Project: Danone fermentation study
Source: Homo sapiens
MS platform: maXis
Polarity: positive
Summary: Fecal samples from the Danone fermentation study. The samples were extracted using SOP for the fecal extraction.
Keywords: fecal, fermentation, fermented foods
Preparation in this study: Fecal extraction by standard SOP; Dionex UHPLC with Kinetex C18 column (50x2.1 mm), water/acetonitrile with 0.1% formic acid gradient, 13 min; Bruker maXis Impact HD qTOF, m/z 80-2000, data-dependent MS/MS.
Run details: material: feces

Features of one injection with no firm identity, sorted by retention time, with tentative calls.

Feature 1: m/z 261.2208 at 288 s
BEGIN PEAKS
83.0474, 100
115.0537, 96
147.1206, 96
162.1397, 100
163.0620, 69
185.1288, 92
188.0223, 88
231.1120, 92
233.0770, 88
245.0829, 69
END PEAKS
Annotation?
Ion formula probably C18H29O+. This ion alone may not settle the call.

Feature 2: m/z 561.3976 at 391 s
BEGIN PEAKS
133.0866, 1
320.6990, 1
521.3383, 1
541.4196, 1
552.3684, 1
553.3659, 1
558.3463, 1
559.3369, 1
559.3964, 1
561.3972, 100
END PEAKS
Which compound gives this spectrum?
Ion formula probably C28H58NaO9+.

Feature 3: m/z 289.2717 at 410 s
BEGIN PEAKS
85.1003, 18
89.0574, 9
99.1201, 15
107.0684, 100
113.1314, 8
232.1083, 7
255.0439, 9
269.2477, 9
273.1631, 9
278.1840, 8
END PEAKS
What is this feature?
Ion formula probably C17H37O3+. This scan alone may not settle the call. Much of the strong signal is not assigned to this ion.

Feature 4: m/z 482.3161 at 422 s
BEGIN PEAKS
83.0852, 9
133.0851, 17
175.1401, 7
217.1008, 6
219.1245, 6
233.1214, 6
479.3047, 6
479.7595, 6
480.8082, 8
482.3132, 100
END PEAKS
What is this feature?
Low-mass fragments fit 83.0852 C6H11+.

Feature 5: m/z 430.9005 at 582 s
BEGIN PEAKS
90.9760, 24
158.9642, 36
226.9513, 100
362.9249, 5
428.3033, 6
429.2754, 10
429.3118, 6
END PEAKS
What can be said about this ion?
Reads as inorganic or metal-containing ion. Estimated probability 0.80.

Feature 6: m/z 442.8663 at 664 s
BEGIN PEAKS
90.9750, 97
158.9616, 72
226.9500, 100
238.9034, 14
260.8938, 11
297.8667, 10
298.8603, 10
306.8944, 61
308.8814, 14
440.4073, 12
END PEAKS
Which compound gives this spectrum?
Reads as inorganic or metal-containing ion. Estimated probability 0.65.

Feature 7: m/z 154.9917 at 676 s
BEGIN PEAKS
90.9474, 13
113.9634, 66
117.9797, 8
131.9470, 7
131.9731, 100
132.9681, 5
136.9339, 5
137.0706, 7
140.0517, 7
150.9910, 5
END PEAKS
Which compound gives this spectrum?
Reads as inorganic or metal-containing ion. Estimated probability 0.80.

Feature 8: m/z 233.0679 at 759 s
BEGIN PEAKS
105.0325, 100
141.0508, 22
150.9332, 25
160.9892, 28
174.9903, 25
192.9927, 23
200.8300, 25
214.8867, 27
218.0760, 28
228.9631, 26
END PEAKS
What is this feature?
No confident match or formula.
